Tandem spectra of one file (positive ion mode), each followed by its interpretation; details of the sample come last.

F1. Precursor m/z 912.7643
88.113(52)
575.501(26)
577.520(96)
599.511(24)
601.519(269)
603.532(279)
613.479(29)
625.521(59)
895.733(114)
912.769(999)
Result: Tentative composition C57H102NO7+. RT 587 s.
Assigned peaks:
912.769 C57H102NO7+ (precursor)
625.521 C41H69O4+
603.532 C39H71O4+
601.519 C39H69O4+
577.520 C37H69O4+
575.501 C37H67O4+

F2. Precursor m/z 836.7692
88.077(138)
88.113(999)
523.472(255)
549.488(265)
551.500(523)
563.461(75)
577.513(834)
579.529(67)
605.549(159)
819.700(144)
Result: Ion formula C52H102NO6+; adduct and structure open. Likely class: Glycerolipids. A better scan would help confirm this. RT 586 s.
Assigned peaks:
605.549 C39H73O4+
549.488 C35H65O4+
523.472 C33H63O4+

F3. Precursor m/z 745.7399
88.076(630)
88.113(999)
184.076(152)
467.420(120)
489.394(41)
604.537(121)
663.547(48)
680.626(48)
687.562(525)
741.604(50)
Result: By mass alone: 88.113 C5H14N+, 88.076 C4H10NO+. No confident formula. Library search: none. RT 553 s.

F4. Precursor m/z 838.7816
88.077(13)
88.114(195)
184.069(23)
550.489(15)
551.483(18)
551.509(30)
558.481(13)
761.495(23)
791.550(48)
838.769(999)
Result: Ion formula C52H104NO6+; adduct and structure open. A better scan would help confirm this. RT 601 s.

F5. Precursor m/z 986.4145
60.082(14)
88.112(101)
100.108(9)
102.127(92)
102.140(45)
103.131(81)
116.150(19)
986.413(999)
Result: By mass alone: 102.127 C6H16N+, 88.112 C5H14N+. No confident formula. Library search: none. RT 625 s.

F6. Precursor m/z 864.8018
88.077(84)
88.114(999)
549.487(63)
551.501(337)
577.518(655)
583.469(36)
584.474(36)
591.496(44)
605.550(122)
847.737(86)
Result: Ion formula C54H106NO6+; adduct and structure open. Likely class: Glycerolipids. RT 602 s.
Assigned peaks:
605.550 C39H73O4+
577.518 C37H69O4+
551.501 C35H67O4+
549.487 C35H65O4+

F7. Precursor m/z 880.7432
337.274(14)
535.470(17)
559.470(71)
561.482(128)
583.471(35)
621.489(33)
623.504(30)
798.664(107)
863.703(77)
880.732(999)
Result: Tentative composition C56H98NO6+. RT 587 s.
Assigned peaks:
880.732 C56H98NO6+ (precursor)
798.664 C50H88NO6+ (C6H10 lost)
623.504 C41H67O4+
621.489 C41H65O4+
583.471 C38H63O4+
559.470 C36H63O4+
535.470 C34H63O4+
337.274 C21H37O3+

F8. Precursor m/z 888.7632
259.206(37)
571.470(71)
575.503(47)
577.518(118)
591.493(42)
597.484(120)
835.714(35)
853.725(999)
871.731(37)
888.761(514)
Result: C55H102NO7+; most likely C55H98O7 as [M+NH4]+. No structure assigned. Likely class: Glycerolipids. RT 544 s.
Assigned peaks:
888.761 C55H102NO7+ (precursor)
853.725 C55H97O6+ (H2O + NH3 lost)
577.518 C37H69O4+
575.503 C37H67O4+
571.470 C37H63O4+

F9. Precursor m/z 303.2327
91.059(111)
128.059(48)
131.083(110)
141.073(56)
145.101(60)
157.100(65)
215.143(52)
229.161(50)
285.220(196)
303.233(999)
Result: Ion formula C20H31O2+; adduct and structure open. RT 550 s.

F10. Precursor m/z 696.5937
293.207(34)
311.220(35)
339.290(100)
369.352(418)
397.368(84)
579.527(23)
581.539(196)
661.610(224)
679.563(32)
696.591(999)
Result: Tentative composition C45H78NO4+. Likely class: Steroids and steroid derivatives. RT 553 s.
Assigned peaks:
696.591 C45H78NO4+ (precursor)
679.563 C45H75O4+ (NH3 lost)
397.368 C25H49O3+
369.352 C27H45+
339.290 C21H39O3+
311.220 C18H31O4+

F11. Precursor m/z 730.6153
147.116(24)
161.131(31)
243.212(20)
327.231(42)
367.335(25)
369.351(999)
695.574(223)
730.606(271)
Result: Likely the lipid CE 22:6;O (C49H76O3, [M+NH4]+). RT 545 s.
Assigned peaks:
730.606 C49H80NO3+ (precursor)
695.574 C49H75O2+ (H2O + NH3 lost)
369.351 C27H45+
327.231 C22H31O2+

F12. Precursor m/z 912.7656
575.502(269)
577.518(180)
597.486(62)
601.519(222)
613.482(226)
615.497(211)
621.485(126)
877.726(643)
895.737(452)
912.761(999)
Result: Tentative composition C57H102NO7+. RT 549 s.
Assigned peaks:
912.761 C57H102NO7+ (precursor)
895.737 C57H99O7+ (NH3 lost)
877.726 C57H97O6+ (H2O + NH3 lost)
615.497 C39H67O5+
613.482 C39H65O5+
601.519 C39H69O4+
597.486 C39H65O4+
577.518 C37H69O4+
575.502 C37H67O4+

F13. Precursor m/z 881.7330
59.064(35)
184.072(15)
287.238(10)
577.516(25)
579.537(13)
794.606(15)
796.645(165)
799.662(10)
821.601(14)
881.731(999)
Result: Tentative composition C55H97N2O6+. This ion alone may not settle the call. RT 572 s.
Assigned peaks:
881.731 C55H97N2O6+ (precursor)
799.662 C54H87O4+ (CH10N2O2 lost)
796.645 C50H86NO6+ (C5H11N lost)
579.537 C37H71O4+
577.516 C32H69N2O6+
287.238 C20H31O+

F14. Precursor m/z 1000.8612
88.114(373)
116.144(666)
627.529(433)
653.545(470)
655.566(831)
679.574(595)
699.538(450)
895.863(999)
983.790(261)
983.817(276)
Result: By mass alone: 116.144 C7H18N+. No confident formula. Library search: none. RT 623 s.

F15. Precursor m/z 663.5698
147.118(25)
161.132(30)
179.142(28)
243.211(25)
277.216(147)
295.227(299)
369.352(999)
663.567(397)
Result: C45H75O3+; most likely C45H74O3 as [M+H]+. No structure assigned. Likely class: Steroids and steroid derivatives. RT 562 s.
Structure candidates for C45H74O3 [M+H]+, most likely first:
CCCCCc1oc(CCCCCCC(=O)OC2CCC3(C)C(=CCC4C3CCC3(C)C(C(C)CCCC(C)C)CCC43)C2)c(C)c1C 14%
other 86%
Assigned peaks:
663.567 C45H75O3+ (precursor)
369.352 C27H45+
295.227 C18H31O3+
277.216 C18H29O2+

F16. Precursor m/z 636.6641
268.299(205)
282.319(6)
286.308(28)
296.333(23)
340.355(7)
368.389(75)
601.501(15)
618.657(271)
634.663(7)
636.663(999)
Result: Tentatively N-[(2S,3R)-3-hydroxyoctadecan-2-yl]tetracosanamide, CCCCCCCCCCCCCCCCCCCCCCCC(=O)NC(C)C(O)CCCCCCCCCCCCCCC or a related isomer (C42H85NO2, [M+H]+). RT 552 s.
Structure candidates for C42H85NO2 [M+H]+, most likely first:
N-[(2S,3R)-3-hydroxyoctadecan-2-yl]tetracosanamide, CCCCCCCCCCCCCCCCCCCCCCCC(=O)NC(C)C(O)CCCCCCCCCCCCCCC 53%
N-(1-hydroxyoctadecan-2-yl)tetracosanamide, CCCCCCCCCCCCCCCCCCCCCCCC(=O)NC(CO)CCCCCCCCCCCCCCCC 5%
other 42%
Assigned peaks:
636.663 C42H86NO2+ (precursor)
618.657 C42H84NO+ (H2O lost)
368.389 C24H50NO+
296.333 C20H42N+
268.299 C18H38N+

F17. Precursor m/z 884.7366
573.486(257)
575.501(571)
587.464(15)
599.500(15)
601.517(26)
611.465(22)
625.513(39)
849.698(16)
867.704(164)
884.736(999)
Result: Tentative composition C55H98NO7+. RT 569 s.
Assigned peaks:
884.736 C55H98NO7+ (precursor)
867.704 C55H95O7+ (NH3 lost)
601.517 C39H69O4+
575.501 C37H67O4+
573.486 C37H65O4+

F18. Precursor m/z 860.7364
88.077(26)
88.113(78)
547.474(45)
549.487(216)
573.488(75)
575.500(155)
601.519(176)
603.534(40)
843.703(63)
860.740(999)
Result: Tentative composition C53H98NO7+. RT 574 s.
Assigned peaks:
860.740 C53H98NO7+ (precursor)
843.703 C53H95O7+ (NH3 lost)
603.534 C39H71O4+
601.519 C39H69O4+
573.488 C37H65O4+
549.487 C35H65O4+
547.474 C35H63O4+

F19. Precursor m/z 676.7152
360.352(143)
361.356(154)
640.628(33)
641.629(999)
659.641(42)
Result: Likely inorganic or metal-containing ion. RT 552 s.

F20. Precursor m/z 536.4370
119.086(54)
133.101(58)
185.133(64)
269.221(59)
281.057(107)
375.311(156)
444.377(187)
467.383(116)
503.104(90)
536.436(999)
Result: By mass alone: 133.101 C10H13+, 119.086 C9H11+. No confident formula. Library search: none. RT 575 s.

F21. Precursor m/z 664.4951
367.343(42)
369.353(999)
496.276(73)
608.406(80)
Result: Tentative composition C39H70NO5S+. RT 637 s.
Assigned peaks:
369.353 C27H45+

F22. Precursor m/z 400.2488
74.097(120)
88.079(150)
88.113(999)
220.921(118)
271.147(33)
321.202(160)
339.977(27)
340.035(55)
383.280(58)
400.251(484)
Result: Ranked ion formulas (unconfirmed): C24H34NO4+ (41% of fragment height). Under C24H34NO4+: main product ions: 88.113 C5H14N+, 74.097 C4H12N+. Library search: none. RT 568 s.

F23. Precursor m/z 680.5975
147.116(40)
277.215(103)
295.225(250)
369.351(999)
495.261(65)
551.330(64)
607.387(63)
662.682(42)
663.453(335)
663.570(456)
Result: Tentatively CCCc1oc(CCCCCCCCC(=O)OC2CCC3(C)C(=CCC4C3CCC3(C)C(C(C)CCCC(C)C)CCC43)C2)c(C)c1C or a related isomer (C45H74O3, [M+NH4]+). Likely class: Steroids and steroid derivatives. RT 563 s.
Assigned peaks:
663.570 C45H75O3+ (NH3 lost)
369.351 C27H45+
277.215 C18H29O2+
147.116 C11H15+

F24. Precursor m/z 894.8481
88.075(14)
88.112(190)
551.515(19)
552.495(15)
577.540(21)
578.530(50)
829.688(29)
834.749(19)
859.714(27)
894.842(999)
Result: By mass alone: 88.112 C5H14N+, 88.075 C4H10NO+. No confident formula. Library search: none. RT 630 s.

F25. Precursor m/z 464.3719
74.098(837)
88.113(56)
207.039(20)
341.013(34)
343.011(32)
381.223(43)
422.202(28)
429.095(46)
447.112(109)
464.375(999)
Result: Tentative composition C28H50NO4+. A better scan would help confirm this. RT 581 s.

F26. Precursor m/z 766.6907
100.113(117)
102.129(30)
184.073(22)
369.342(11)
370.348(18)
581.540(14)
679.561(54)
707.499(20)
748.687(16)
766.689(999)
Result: By mass alone: 100.113 C6H14N+. No confident formula. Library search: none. RT 543 s.

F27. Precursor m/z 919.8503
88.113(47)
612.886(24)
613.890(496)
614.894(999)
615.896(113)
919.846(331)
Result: Tentative composition C58H112NO6+. What was isolated is the M+1 isotope of that ion. RT 620 s.

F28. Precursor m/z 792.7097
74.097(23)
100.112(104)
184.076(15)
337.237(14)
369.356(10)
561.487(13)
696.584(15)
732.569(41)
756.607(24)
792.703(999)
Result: By mass alone: 100.112 C6H14N+. No confident formula. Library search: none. RT 549 s.

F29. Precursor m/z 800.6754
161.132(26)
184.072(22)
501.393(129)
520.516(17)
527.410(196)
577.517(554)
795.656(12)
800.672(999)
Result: Tentative composition C50H90NO6+. RT 573 s.
Assigned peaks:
800.672 C50H90NO6+ (precursor)
577.517 C37H69O4+
527.410 C34H55O4+
501.393 C32H53O4+
161.132 C12H17+

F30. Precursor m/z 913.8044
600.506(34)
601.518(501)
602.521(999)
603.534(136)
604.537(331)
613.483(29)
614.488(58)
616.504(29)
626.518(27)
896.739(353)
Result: Tentative composition C58H106NO6+. What was isolated is the M+1 isotope of that ion. RT 584 s.

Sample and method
Run type: pooled QC
Method: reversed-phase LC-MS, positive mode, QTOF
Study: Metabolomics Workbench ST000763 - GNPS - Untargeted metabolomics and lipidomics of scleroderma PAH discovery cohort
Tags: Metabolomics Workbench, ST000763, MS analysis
